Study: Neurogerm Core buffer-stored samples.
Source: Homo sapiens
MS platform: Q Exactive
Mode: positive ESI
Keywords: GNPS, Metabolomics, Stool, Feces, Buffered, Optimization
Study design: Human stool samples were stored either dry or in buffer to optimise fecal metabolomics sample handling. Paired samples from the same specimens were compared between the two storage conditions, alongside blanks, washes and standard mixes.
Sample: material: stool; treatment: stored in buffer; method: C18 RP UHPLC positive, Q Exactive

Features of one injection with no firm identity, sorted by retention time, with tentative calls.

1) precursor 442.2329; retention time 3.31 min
70.065[46] (C4H8N+), 72.081[32], 84.081[62] (C5H10N+), 86.096[178] (C5H12N+), 87.044[31], 89.060[193], 120.081[183] (C8H10N+), 124.075[89] (C7H10NO+), 129.102[31], 133.086[100], 136.076[378] (C8H10NO+), 166.086[118] (C9H12NO2+), 180.048[238], 198.058[324], 249.160[97] (C14H21N2O2+), 277.154[34], 283.144[103] (C17H19N2O2+), 288.122[999] (C16H18NO4+), 289.126[71], 300.122[123] (C17H18NO4+), 317.149[226] (C17H21N2O4+), 318.153[32], 345.184[84]
-> [M+H]+ of C24H31N3O5; a weak lead is Tyr-Phe-Leu, CC(C)CC(NC(=O)C(Cc1ccccc1)NC(=O)C(N)Cc1ccc(O)cc1)C(=O)O or something close to it.
Ranked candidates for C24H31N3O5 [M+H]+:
- Tyr-Phe-Leu, CC(C)CC(NC(=O)C(Cc1ccccc1)NC(=O)C(N)Cc1ccc(O)cc1)C(=O)O, p=9%
- Tyr-Leu-Phe, CC(C)CC(NC(=O)C(N)Cc1ccc(O)cc1)C(=O)NC(Cc1ccccc1)C(=O)O, p=8%
- Phe-Tyr-Leu, CC(C)CC(NC(=O)C(Cc1ccc(O)cc1)NC(=O)C(N)Cc1ccccc1)C(=O)O, p=6%
- Leu-Tyr-Phe, CC(C)CC(N)C(=O)NC(Cc1ccc(O)cc1)C(=O)NC(Cc1ccccc1)C(=O)O, p=5%
- none of these, p=72%

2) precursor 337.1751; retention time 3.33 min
124.076[137] (C7H10NO+), 136.076[84] (C8H10NO+), 164.071[999] (C9H10NO2+), 165.074[51], 182.081[840] (C9H12NO3+), 183.085[39], 196.097[60] (C10H14NO3+)
-> Best ion formula, uncertain: C17H25N2O5+. A better scan would help confirm this.

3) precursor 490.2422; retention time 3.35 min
56.050[117], 70.065[328], 72.081[192], 84.045[92], 84.081[221], 86.096[537], 104.053[112], 110.071[74], 118.086[91], 120.081[283], 129.102[204], 132.102[41], 136.076[70], 166.086[71] (C9H12NO2+), 180.102[74] (C10H14NO2+), 227.180[90] (C17H23+), 321.185[85] (C22H25O2+), 331.168[45] (C23H23O2+), 349.180[172] (C23H25O3+), 367.190[184] (C23H27O4+), 377.175[95] (C24H25O4+), 385.201[107] (C23H29O5+), 395.187[121], 413.196[143] (C24H29O6+ (loss of C2H7NO2)), 437.196[82] (C26H29O6+ (loss of 2 H2O + NH3)), 455.209[155], 473.217[999] (C26H33O8+ (loss of NH3)), 474.222[113]
-> Best ion formula, uncertain: C26H36NO8+.

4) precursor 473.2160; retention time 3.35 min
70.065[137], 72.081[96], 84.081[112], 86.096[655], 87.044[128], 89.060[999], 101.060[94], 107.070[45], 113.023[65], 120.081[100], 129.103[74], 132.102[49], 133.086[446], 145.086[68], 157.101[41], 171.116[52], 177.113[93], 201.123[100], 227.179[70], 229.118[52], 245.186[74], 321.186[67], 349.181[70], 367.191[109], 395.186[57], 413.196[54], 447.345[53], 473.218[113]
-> Fragments with one fitting formula: 171.116 C13H15+, 145.086 C7H13O3+, 133.086 C6H13O3+, 129.103 C6H13N2O+, 120.081 C8H10N+, 113.023 C5H5O3+, 101.060 C5H9O2+, 89.060 C4H9O2+, 87.044 C4H7O2+, 86.096 C5H12N+, 84.081 C5H10N+, 72.081 C4H10N+, 70.065 C4H8N+. Possible markers: 133.086 (polyethylene glycol unit), 89.060 (polyethylene glycol unit), 86.096 (leucine or isoleucine immonium).

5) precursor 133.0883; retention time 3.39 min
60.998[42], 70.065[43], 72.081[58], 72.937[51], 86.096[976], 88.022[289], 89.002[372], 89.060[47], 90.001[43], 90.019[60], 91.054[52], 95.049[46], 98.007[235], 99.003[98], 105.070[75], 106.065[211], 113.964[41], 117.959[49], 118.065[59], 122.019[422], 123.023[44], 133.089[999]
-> Fragments with one fitting formula: 118.065 C8H8N+, 106.065 C7H8N+, 105.070 C8H9+, 91.054 C7H7+, 72.081 C4H10N+.

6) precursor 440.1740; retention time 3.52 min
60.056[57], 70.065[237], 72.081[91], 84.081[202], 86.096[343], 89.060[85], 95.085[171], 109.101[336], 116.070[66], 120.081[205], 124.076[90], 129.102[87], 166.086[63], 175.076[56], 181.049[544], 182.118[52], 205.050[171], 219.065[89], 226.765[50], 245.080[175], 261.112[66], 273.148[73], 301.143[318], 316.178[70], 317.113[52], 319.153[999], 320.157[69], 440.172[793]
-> Fragments with one fitting formula: 129.102 C6H13N2O+, 124.076 C7H10NO+, 120.081 C8H10N+, 116.070 C5H10NO2+, 109.101 C8H13+, 95.085 C7H11+, 89.060 C4H9O2+, 86.096 C5H12N+, 84.081 C5H10N+, 72.081 C4H10N+, 70.065 C4H8N+. Possible markers: 120.081 (phenylalanine immonium), 86.096 (leucine or isoleucine immonium), 84.081 (lysine or pipecolate immonium). Candidate ion formulas, none certain: C21H30NO7S+ (90% of fragment height).

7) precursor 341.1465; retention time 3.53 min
86.097[16], 147.066[37] (C6H11O4+), 166.086[16], 182.081[32] (C9H12NO3+), 217.071[504] (C10H12NNaO3+•), 218.074[23], 313.151[46] (C16H22N2NaO3+ (loss of CO)), 341.147[999] (precursor)
-> C17H22N2NaO4+; most likely C17H22N2O4 as [M+Na]+. No structure assigned. This ion alone may not settle the call.

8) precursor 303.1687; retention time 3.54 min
124.076[251] (C7H10NO+), 138.091[43] (C8H12NO+), 180.102[999] (C10H14NO2+), 181.105[61], 257.128[142] (C15H17N2O2+ (loss of C2H6O)), 258.112[154] (C15H16NO3+ (loss of C2H7N)), 303.166[57]
-> Best ion formula, uncertain: C17H23N2O3+.

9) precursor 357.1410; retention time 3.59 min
70.065[33], 86.096[90] (C5H12N+), 247.059[64] (C13H11O5+), 281.125[400] (C15H18N2NaO2+ (loss of C2H4O3)), 325.115[999] (C16H18N2NaO4+ (loss of CH4O)), 326.118[89], 357.142[415] (precursor)
-> C17H22N2NaO5+; most likely C17H22N2O5 as [M+Na]+. No structure assigned.

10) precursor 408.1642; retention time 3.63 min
86.096[49], 124.076[34], 271.096[61] (C16H15O4+), 281.081[105] (C17H13O4+), 313.106[464] (C18H17O5+ (loss of C2H9NO3)), 314.111[46], 355.118[999] (C20H19O6+ (loss of 2 H2O + NH3)), 356.121[100], 373.128[170] (C20H21O7+ (loss of H2O + NH3))
-> [M+NH4]+ of C20H22O8; best candidate, uncertain: COc1cc(CCC(=O)O)cc(-c2cc(CCC(=O)O)cc(OC)c2O)c1O. Class: Phenylpropanoic acids.
Ranked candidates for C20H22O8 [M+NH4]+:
- COc1cc(CCC(=O)O)cc(-c2cc(CCC(=O)O)cc(OC)c2O)c1O, p=63%
- none of these, p=37%

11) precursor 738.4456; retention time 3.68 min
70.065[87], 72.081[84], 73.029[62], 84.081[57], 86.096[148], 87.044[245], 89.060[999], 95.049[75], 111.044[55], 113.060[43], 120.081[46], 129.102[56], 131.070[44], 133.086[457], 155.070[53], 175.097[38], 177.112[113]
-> Fragments with one fitting formula: 155.070 C8H11O3+, 133.086 C6H13O3+, 129.102 C6H13N2O+, 111.044 C6H7O2+, 95.049 C6H7O+, 89.060 C4H9O2+, 87.044 C4H7O2+, 86.096 C5H12N+, 84.081 C5H10N+, 73.029 C3H5O2+, 72.081 C4H10N+, 70.065 C4H8N+. Possible markers: 133.086 (polyethylene glycol unit), 89.060 (polyethylene glycol unit).

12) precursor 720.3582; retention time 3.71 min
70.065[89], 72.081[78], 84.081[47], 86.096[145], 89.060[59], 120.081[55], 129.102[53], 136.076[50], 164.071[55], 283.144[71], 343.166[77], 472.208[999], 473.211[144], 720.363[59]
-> Fragments with one fitting formula: 129.102 C6H13N2O+, 120.081 C8H10N+, 89.060 C4H9O2+, 86.096 C5H12N+, 72.081 C4H10N+, 70.065 C4H8N+.

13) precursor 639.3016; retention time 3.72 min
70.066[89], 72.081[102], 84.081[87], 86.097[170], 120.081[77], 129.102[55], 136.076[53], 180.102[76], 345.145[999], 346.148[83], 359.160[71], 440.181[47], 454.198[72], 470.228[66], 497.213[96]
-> Fragments with one fitting formula: 136.076 C8H10NO+, 129.102 C6H13N2O+, 120.081 C8H10N+, 86.097 C5H12N+, 84.081 C5H10N+, 72.081 C4H10N+, 70.066 C4H8N+. Possible markers: 86.097 (leucine or isoleucine immonium). Candidate ion formulas, none certain: C33H43N4O9+ (95% of fragment height).

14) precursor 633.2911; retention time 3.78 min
70.065[117] (C4H8N+), 72.081[238] (C4H10N+), 84.081[44] (C5H10N+), 86.096[208] (C5H12N+), 89.060[124], 129.102[83] (C6H13N2O+), 133.086[66], 143.118[92] (C7H15N2O+), 171.113[126] (C8H15N2O2+), 225.159[40], 270.181[100] (C13H24N3O3+), 343.127[99], 345.145[48] (C18H21N2O5+), 376.166[212] (C22H22N3O3+), 377.172[70], 390.181[40] (C23H24N3O3+), 392.197[54] (C23H26N3O3+), 406.211[39], 432.192[39], 436.187[149] (C24H26N3O5+), 450.202[422] (C25H28N3O5+), 451.206[56], 465.225[228] (C26H31N3O5+•), 491.205[96], 508.208[999] (C27H30N3O7+), 509.215[659] (C27H31N3O7+•), 510.220[108], 633.293[250] (precursor)
-> Best ion formula, uncertain: C34H41N4O8+.

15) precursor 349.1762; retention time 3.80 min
81.070[39], 84.081[40] (C5H10N+), 124.076[54] (C7H10NO+), 212.107[40] (C14H14NO+), 226.088[31], 229.133[197] (C14H17N2O+), 245.130[33], 257.128[961] (C15H17N2O2+ (loss of C3H8O3)), 258.133[91], 271.144[51] (C16H19N2O2+ (loss of C2H6O3)), 299.138[999] (C17H19N2O3+ (loss of CH6O2)), 300.141[104], 317.150[53] (C17H21N2O4+ (loss of CH4O)), 331.165[120] (C18H23N2O4+ (loss of H2O)), 349.171[94]
-> C18H25N2O5+; most likely C18H24N2O5 as [M+H]+. No structure assigned.
